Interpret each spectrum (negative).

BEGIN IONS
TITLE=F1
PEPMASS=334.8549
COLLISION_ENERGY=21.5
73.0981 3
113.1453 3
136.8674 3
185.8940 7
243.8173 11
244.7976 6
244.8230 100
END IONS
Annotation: Reads as inorganic or metal-containing ion. tR 1030 s.

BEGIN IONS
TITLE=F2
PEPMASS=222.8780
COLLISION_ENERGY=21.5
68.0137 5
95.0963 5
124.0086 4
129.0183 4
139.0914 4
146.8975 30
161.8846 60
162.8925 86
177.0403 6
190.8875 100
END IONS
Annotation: Reads as inorganic or metal-containing ion. tR 1033 s.

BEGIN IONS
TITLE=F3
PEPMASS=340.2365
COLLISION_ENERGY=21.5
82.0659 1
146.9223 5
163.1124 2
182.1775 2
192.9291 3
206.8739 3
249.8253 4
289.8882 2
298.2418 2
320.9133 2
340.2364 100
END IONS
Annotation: Ion formula C23H31O2-; adduct and structure open. The selected precursor is its M+1 isotope peak. tR 1033 s.

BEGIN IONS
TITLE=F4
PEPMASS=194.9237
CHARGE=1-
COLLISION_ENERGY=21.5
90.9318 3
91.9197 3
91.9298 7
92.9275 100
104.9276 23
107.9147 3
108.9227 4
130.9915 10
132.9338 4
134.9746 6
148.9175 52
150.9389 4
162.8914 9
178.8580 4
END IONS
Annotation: Reads as inorganic or metal-containing ion. tR 1034 s.

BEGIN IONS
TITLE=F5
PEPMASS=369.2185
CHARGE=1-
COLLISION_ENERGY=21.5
70.9841 43
233.1652 58 C14H21N2O-
240.9919 10
255.8543 9
280.8295 8
295.1820 100 C19H23N2O- (C3H6O2 lost)
302.1652 8
END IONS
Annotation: Ion formula probably C22H29N2O3-. A better scan would help confirm this. tR 1035 s.

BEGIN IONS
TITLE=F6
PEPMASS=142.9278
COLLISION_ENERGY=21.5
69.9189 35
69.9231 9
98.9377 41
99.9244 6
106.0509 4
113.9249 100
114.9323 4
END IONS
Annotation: Reads as inorganic or metal-containing ion. A better scan would help confirm this. tR 1035 s.

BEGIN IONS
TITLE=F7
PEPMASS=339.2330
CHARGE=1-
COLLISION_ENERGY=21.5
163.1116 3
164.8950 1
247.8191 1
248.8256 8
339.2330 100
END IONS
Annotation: Ion formula C23H31O2-; adduct and structure open. tR 1037 s.

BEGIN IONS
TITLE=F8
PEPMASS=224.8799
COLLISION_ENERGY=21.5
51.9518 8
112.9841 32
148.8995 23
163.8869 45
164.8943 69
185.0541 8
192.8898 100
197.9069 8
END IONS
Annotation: Reads as inorganic or metal-containing ion. tR 1038 s.

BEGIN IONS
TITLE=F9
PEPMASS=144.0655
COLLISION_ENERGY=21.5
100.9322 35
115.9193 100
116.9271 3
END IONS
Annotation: Reads as inorganic or metal-containing ion. tR 1038 s.

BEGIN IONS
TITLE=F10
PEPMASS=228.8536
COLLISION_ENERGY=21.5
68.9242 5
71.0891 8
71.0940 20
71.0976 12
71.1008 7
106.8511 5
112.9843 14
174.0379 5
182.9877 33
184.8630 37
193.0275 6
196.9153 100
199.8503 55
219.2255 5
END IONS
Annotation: Reads as inorganic or metal-containing ion. The spectrum may be mixed. tR 1038 s.

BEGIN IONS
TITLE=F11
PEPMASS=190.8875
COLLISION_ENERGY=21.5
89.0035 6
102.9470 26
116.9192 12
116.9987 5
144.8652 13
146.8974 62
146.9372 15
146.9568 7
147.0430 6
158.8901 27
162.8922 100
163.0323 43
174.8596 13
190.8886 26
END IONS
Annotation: Reads as inorganic or metal-containing ion. tR 1039 s.

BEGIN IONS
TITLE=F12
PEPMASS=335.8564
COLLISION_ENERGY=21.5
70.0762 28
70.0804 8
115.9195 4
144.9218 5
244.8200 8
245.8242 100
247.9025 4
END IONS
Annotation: Reads as inorganic or metal-containing ion. tR 1039 s.

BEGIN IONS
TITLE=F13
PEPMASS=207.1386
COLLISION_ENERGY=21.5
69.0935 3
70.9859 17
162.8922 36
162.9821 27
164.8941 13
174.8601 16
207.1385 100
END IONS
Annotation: Reads as inorganic or metal-containing ion. The spectrum may be mixed. tR 1039 s.

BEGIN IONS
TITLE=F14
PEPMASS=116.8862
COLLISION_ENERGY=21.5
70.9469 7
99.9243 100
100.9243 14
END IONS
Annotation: Reads as inorganic or metal-containing ion. A better scan would help confirm this. The spectrum may be mixed. tR 1040 s.

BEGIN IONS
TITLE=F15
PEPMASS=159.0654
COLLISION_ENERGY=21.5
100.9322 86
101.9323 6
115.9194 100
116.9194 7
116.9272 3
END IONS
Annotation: Reads as inorganic or metal-containing ion. The spectrum may be mixed. tR 1040 s.

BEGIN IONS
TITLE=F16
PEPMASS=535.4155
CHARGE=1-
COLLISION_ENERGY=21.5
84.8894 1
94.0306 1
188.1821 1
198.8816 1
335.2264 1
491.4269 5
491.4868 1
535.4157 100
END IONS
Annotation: Ion formula probably C36H55O3-. A better scan would help confirm this. tR 1041 s.

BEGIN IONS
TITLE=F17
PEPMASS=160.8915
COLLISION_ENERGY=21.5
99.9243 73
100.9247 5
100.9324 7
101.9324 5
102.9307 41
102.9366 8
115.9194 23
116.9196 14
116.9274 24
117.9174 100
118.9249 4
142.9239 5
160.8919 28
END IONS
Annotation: Reads as inorganic or metal-containing ion. The spectrum may be mixed. tR 1041 s.

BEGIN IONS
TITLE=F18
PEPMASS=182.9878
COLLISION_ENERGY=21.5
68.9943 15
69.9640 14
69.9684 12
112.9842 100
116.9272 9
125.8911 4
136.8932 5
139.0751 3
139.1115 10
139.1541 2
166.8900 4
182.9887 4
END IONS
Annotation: Reads as inorganic or metal-containing ion. tR 1041 s.

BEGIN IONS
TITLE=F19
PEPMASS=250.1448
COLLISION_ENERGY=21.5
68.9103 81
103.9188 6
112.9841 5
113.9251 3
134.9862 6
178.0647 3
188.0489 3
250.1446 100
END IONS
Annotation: Reads as inorganic or metal-containing ion. A better scan would help confirm this. tR 1041 s.

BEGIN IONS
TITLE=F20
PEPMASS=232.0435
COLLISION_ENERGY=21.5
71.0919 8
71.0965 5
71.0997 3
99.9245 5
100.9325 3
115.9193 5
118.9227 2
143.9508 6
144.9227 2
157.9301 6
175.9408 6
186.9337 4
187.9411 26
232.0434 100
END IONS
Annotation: Reads as inorganic or metal-containing ion. tR 1041 s.

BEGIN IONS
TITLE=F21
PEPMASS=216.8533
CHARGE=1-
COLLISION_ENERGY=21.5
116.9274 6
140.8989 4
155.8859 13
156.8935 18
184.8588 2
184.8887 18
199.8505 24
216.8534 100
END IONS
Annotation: Reads as inorganic or metal-containing ion. tR 1042 s.

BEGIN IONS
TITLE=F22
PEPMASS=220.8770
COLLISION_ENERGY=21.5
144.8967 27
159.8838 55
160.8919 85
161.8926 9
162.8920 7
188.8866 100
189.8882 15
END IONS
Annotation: Reads as inorganic or metal-containing ion. tR 1042 s.

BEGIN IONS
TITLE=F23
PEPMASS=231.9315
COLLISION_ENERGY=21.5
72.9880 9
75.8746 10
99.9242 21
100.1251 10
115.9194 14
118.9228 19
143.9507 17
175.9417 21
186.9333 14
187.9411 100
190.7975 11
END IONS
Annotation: Reads as inorganic or metal-containing ion. tR 1043 s.

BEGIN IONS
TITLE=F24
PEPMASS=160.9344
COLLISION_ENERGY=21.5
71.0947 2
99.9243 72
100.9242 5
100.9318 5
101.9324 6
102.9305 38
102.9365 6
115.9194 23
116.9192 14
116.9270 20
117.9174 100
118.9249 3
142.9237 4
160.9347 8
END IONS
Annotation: Reads as inorganic or metal-containing ion. The spectrum may be mixed. tR 1043 s.

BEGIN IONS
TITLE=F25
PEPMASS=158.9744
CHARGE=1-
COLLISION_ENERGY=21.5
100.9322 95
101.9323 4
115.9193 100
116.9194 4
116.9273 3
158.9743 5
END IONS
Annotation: Reads as inorganic or metal-containing ion. tR 1043 s.

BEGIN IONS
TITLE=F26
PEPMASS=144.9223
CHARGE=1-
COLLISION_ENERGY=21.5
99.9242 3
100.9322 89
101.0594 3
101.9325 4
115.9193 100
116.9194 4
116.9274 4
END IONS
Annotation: Reads as inorganic or metal-containing ion. tR 1043 s.

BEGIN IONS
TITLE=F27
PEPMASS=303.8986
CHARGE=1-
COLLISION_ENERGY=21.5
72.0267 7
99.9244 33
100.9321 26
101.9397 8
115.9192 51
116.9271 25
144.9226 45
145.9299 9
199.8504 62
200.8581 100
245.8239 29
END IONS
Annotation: Reads as inorganic or metal-containing ion. tR 1044 s.

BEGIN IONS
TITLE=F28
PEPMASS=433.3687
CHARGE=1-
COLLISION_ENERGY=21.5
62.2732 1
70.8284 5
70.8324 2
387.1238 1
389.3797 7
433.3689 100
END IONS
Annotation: Ion formula C28H49O3-; adduct and structure open. A better scan would help confirm this. tR 1044 s.

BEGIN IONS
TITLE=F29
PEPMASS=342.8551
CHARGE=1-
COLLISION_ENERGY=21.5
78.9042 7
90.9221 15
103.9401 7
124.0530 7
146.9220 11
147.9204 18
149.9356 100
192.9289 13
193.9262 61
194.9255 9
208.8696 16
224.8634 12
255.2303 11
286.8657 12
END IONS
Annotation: Reads as inorganic or metal-containing ion. tR 1044 s.

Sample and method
Sample origin: Solanum lycopersicum
Acquired on: Thermo Q Exactive Plus Orbitrap
Run details: material: roots; method: C30 reversed phase, negative mode; strain: Moneymaker; extract: isopropanol/chloroform/methanol lipid extraction; treatment: hypoxia (48 h waterlogging); chromatography: Reversed phase; Thermo Accucore C30 (150 x 2.1mm,2.6um)
Study: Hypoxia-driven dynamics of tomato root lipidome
